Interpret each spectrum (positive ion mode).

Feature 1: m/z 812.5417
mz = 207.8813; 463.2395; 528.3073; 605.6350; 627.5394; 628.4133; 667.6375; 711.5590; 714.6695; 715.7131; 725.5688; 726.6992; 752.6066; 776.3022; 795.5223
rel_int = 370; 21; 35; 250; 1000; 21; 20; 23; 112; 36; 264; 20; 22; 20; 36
Likely the lipid PS 38:4 (C44H78NO10P, [M+H]+). Retention time: 1001 s.

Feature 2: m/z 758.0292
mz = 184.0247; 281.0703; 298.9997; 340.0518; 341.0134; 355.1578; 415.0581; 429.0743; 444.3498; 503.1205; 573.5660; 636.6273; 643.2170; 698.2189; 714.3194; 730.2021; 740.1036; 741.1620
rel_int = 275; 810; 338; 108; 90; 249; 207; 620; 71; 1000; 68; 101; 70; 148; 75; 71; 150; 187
Likely siloxane background ion. This scan alone may not settle the call. Retention time: 1028 s.

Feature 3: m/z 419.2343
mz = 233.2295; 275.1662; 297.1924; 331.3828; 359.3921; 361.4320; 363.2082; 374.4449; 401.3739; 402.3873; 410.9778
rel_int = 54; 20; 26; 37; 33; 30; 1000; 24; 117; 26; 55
Ion C24H36O4P+, likely [M+H]+ of C24H35O4P; structure open. This scan alone may not settle the call. Retention time: 1004 s.
Annotated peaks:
363.2082 C21H32O3P+ loss of C3H4O
Chance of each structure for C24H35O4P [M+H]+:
CC(C)(C)c1ccc(OP(=O)(O)Oc2ccccc2C(C)(C)C)c(C(C)(C)C)c1 (18%)
CC(C)(C)c1ccc(OP(=O)(O)Oc2ccc(C(C)(C)C)cc2C(C)(C)C)cc1 (in silico) (4%)
not listed (78%)

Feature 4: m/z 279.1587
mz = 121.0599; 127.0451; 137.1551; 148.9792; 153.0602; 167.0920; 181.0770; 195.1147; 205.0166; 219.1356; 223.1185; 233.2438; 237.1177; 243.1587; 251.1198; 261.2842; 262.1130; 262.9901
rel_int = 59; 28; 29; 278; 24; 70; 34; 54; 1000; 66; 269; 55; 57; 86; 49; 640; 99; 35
Composition C16H23O4+; not identified further. This scan alone may not settle the call. Much of the strong signal is not assigned to this ion. Retention time: 1018 s.

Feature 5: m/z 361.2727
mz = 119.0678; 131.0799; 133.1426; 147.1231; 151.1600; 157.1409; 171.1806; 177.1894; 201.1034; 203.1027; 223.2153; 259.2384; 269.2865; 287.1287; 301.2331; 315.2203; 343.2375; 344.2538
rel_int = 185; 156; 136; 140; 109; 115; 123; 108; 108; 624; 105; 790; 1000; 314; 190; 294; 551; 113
Best ion formula, uncertain: C23H37O3+. Much of the strong signal is not assigned to this ion. Retention time: 984 s.

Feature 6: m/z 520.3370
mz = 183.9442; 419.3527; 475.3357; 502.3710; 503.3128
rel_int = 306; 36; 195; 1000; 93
Composition C26H51NO7P+; not identified further. This scan alone may not settle the call. Much of the strong signal is not assigned to this ion. Retention time: 1009 s.

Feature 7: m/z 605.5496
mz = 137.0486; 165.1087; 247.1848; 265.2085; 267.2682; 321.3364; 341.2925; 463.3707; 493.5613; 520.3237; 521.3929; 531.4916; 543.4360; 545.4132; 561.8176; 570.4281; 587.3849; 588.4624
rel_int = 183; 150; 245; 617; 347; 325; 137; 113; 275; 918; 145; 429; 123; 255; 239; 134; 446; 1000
Composition C39H73O4+; not identified further. This scan alone may not settle the call. Retention time: 1000 s.

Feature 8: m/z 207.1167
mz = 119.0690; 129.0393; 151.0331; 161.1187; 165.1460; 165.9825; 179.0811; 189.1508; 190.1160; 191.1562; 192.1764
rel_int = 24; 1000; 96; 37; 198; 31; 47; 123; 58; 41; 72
Composition C16H15+; not identified further. This scan alone may not settle the call. Much of the strong signal is not assigned to this ion. Retention time: 1013 s.

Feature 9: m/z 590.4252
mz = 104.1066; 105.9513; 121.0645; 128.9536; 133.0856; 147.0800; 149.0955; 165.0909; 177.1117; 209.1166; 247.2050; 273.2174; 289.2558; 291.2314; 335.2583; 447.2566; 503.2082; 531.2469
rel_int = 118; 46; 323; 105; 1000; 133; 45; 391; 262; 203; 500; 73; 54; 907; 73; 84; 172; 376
[M+NH4]+ of C31H56O9; a weak lead is CCCCCCCCCc1ccc(OCCOCCOCCOCCOCCOCCOCCOCCO)cc1 or something close to it. Class: Phenol ethers. Retention time: 968 s.
Annotated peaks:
121.0645 C8H9O+
147.0800 C10H11O+
149.0955 C10H13O+
165.0909 C10H13O2+
209.1166 C12H17O3+
247.2050 C17H27O+
291.2314 C19H31O2+
447.2566 C22H39O9+
Chance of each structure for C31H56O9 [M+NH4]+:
CCCCCCCCCc1ccc(OCCOCCOCCOCCOCCOCCOCCOCCO)cc1 (40%)
CCCCCCC(C)(C)c1ccc(OCCOCCOCCOCCOCCOCCOCCOCCO)cc1 (8%)
CCCCC(CCCC)c1ccc(OCCOCCOCCOCCOCCOCCOCCOCCO)cc1 (4%)
CCC(C)CCC(CC)c1ccc(OCCOCCOCCOCCOCCOCCOCCOCCO)cc1 (4%)
not listed (44%)

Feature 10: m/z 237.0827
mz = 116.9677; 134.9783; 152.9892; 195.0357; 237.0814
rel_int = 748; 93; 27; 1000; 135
Reads as calcium adduct ion (CaC8H21O3S+). Retention time: 990 s.

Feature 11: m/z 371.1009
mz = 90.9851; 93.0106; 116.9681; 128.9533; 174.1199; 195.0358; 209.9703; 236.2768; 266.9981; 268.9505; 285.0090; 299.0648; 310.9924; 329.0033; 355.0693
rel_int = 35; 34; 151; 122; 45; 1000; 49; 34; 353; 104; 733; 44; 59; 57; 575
Likely siloxane background ion. Retention time: 973 s.

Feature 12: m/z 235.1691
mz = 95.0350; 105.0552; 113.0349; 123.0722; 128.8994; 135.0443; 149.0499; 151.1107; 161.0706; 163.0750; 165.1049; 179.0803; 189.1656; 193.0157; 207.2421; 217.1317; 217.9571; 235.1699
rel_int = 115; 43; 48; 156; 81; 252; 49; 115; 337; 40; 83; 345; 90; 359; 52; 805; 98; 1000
Composition C15H23O2+; not identified further. This scan alone may not settle the call. Much of the strong signal is not assigned to this ion. Retention time: 953 s.

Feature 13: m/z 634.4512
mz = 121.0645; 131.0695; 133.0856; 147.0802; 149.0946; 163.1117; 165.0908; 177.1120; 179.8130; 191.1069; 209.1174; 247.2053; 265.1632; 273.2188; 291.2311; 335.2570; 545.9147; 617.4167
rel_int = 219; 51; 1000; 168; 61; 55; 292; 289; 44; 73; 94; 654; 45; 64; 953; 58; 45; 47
Tentatively Nonoxynol-9, CCCCCCCCCc1ccc(OCCOCCOCCOCCOCCOCCOCCOCCOCCO)cc1 (C33H60O10, [M+NH4]+). Class: Phenol ethers. Retention time: 961 s.
Annotated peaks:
121.0645 C8H9O+
131.0695 C6H11O3+
133.0856 C6H13O3+
147.0802 C10H11O+
163.1117 C11H15O+
165.0908 C10H13O2+
177.1120 C8H17O4+
191.1069 C12H15O2+
209.1174 C12H17O3+
247.2053 C17H27O+
265.1632 C12H25O6+
291.2311 C19H31O2+
335.2570 C21H35O3+
Chance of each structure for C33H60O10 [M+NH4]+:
Nonoxynol-9, CCCCCCCCCc1ccc(OCCOCCOCCOCCOCCOCCOCCOCCOCCO)cc1 (66%)
CCC(C)CC(C)(CC)c1ccc(OCCOCCOCCOCCOCCOCCOCCOCCOCCO)cc1 (6%)
CCC(C)CCC(CC)c1ccc(OCCOCCOCCOCCOCCOCCOCCOCCOCCO)cc1 (5%)
CCCCCCC(C)(C)c1ccc(OCCOCCOCCOCCOCCOCCOCCOCCOCCO)cc1 (4%)
not listed (19%)

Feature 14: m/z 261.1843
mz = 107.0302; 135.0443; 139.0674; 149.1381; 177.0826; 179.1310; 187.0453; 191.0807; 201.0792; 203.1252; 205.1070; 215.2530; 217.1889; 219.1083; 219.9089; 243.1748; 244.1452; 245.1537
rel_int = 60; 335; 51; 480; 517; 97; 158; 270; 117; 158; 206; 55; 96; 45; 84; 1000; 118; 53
Best ion formula, uncertain: C17H25O2+. Retention time: 973 s.

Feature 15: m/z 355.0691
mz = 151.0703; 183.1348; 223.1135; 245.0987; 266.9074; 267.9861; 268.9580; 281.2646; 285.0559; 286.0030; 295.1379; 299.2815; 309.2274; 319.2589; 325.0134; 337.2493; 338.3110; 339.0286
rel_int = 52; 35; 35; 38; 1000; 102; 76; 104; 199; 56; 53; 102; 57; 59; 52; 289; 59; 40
Likely siloxane background ion. This scan alone may not settle the call. Retention time: 992 s.

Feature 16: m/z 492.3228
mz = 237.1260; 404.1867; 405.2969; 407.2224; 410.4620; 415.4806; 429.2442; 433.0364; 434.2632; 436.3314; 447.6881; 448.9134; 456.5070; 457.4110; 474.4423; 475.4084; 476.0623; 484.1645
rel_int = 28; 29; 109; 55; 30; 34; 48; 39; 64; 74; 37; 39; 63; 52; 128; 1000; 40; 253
Best ion formula, uncertain: C28H47NO4P+. Another ion of the same compound would help confirm this. Much of the strong signal is not assigned to this ion. Retention time: 966 s.

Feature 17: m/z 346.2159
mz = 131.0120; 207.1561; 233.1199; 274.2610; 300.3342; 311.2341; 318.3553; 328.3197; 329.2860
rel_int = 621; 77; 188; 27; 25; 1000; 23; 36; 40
Best ion formula, uncertain: C24H28NO+. This scan alone may not settle the call. Much of the strong signal is not assigned to this ion. Retention time: 983 s.

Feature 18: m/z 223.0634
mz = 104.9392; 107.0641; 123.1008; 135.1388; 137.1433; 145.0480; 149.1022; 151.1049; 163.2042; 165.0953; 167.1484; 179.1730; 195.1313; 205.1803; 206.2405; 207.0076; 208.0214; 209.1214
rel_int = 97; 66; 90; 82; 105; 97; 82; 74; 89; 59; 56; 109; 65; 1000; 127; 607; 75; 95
Likely siloxane background ion. This scan alone may not settle the call. Retention time: 1002 s.

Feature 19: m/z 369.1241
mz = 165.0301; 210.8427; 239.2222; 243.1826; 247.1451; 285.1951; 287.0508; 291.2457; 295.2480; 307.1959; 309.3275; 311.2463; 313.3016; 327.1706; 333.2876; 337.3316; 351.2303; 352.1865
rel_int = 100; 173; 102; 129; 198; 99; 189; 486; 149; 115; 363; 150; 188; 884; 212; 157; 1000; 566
Best ion formula, uncertain: C21H22O4P+. This scan alone may not settle the call. Retention time: 989 s.

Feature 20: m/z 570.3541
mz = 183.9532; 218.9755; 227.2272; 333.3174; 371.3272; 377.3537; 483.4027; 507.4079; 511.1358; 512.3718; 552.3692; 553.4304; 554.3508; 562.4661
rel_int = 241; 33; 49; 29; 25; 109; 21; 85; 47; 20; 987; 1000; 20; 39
Composition C30H53NO7P+; not identified further. This scan alone may not settle the call. Much of the strong signal is not assigned to this ion. Retention time: 1031 s.

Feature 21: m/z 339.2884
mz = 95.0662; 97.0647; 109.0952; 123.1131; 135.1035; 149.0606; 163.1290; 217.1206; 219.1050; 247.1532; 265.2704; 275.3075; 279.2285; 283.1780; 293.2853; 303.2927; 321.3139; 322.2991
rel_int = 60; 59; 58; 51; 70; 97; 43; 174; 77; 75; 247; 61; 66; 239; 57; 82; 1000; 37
Composition C21H39O3+; not identified further. This scan alone may not settle the call. Much of the strong signal is not assigned to this ion. Retention time: 961 s.

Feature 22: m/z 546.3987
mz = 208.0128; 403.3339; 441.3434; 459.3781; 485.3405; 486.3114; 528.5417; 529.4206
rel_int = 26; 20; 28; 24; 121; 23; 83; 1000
Composition C29H56NO8+; not identified further. This scan alone may not settle the call. Much of the strong signal is not assigned to this ion. Retention time: 967 s.

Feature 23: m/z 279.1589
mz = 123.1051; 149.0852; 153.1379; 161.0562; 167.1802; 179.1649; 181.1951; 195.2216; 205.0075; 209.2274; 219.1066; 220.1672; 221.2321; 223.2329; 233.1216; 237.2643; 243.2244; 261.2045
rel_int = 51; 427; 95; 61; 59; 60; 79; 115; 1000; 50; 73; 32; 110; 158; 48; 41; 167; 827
Composition C16H23O4+; not identified further. This scan alone may not settle the call. Much of the strong signal is not assigned to this ion. Retention time: 954 s.

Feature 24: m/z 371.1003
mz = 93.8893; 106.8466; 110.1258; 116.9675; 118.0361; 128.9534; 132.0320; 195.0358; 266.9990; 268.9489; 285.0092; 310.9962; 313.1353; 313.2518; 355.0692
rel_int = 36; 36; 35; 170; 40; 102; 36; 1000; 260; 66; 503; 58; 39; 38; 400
Likely siloxane background ion. Retention time: 1033 s.

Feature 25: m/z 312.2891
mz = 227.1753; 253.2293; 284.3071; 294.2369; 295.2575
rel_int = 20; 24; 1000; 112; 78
Composition C19H38NO2+; not identified further. Much of the strong signal is not assigned to this ion. Retention time: 1037 s.

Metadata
Sample origin: Homo sapiens
Instrument: LTQ Orbitrap Velos
Material: Calu-3 2B4 cells
Time: 0 hours
Treatment: MERS-CoV delta35 mutant infection
Method: lipidomics, positive mode
Data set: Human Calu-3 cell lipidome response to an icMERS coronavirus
